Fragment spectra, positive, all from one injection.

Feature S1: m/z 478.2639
strong (>30%): 478.2637 [C21H37N5NaO6+ (precursor)]
medium (5-30%): 138.0526 [C5H9NNaO2+] 253.1519 350.2042 [C13H28N5O6+] 433.2408 461.2334
weak (<5%): 70.0660 [C4H8N+] 84.0816 [C5H10N+] 86.0972 [C5H12N+] 304.1971 [C10H27N5NaO4+]
Call: C21H37N5NaO6+; most likely C21H37N5O6 as [M+Na]+. No structure assigned. It comes off at 0.7 min.

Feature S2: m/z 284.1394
strong (>30%): 130.0654 [C9H8N+]
medium (5-30%): 170.0603 [C11H8NO+] 284.1396 [C16H18N3O2+ (precursor)]
weak (<5%): 78.0559 [C2H8NO2+] 166.8087 264.7690
Call: [M+H]+ of C16H17N3O2; probably cyclo(L-Trp-L-Pro), O=C1NC(Cc2c[nH]c3ccccc23)C(=O)N2CCCC12 or a near isomer. It comes off at 1.6 min.
Possible structures for C16H17N3O2 [M+H]+ (probability): 0.48 cyclo(L-Trp-L-Pro), O=C1NC(Cc2c[nH]c3ccccc23)C(=O)N2CCCC12; 0.04 O=C1NC(Cc2cc3ccccc3[nH]2)C(=O)N2CCCC12; 0.48 none of these

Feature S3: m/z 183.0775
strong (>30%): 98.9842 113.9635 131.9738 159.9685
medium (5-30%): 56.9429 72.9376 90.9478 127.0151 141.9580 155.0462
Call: Ion formula probably C6H16O4P+. A better scan would help confirm this. Much of the strong signal is not assigned to this ion. It comes off at 1.8 min.

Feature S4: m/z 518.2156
strong (>30%): 474.2253 [C27H33NNaO5+ (CO2 lost)] 518.2160 [C28H33NNaO7+ (precursor)]
medium (5-30%): 240.1001 [C13H15NNaO2+] 383.1704 [C20H26NNaO5+•] 391.1144 [C21H20NaO6+] 428.2197 [C26H31NNaO3+ (C2H2O4 lost)] 430.1980 [C25H29NNaO4+ (C3H4O3 lost)] 456.2162 [C27H31NNaO4+ (CH2O3 lost)]
weak (<5%): 51.9661 95.0154
Call: C28H33NNaO7+; most likely C28H33NO7 as [M+Na]+. No structure assigned. Likely class: Cytochalasans. It comes off at 2.9 min.
Possible structures for C28H33NO7 [M+Na]+ (probability): 0.30 Cytochalasine, CC1CC=CC2C3OC3(C)C(C)C3C(Cc4ccccc4)NC(=O)C23OC(=O)OC=CC(C)(O)C1=O; 0.24 CC1=C2C(Cc3ccccc3)NC(=O)C23OC(=O)OC=CC(C)(O)C(=O)C(C)CC=CC3C(O)C1C; 0.46 none of these

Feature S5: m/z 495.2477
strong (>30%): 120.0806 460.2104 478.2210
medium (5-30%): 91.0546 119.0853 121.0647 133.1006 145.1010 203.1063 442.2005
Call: C28H35N2O6+; most likely C28H31NO6 as [M+NH4]+. No structure assigned. It comes off at 3.6 min.

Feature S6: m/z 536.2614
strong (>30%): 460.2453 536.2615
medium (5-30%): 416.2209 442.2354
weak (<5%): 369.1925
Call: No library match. Tentative formulas, best first: C29H39NNaO7+ (87% of fragment height). It comes off at 3.8 min.

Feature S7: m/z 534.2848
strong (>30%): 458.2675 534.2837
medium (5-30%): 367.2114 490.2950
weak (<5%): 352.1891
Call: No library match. Tentative formulas, best first: C32H40NO6+ (82% of fragment height). If right, neutral C32H39NO6, [M+H]+. Under C32H40NO6+: peaks explained: 490.2950 C31H40NO4+, 367.2114 C20H31O6+. Mass differences fit CO2 to 490.2950. It comes off at 5.3 min.

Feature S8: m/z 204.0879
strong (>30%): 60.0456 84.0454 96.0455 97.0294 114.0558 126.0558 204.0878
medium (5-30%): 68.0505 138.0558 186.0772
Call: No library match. No confident formula. Mass differences fit H2O to 186.0772. Small ions: 138.0558 C7H8NO2+, 126.0558 C6H8NO2+, 114.0558 C5H8NO2+. It comes off at 6.3 min.

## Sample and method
Acquired on: Orbitrap
Run type: pooled QC
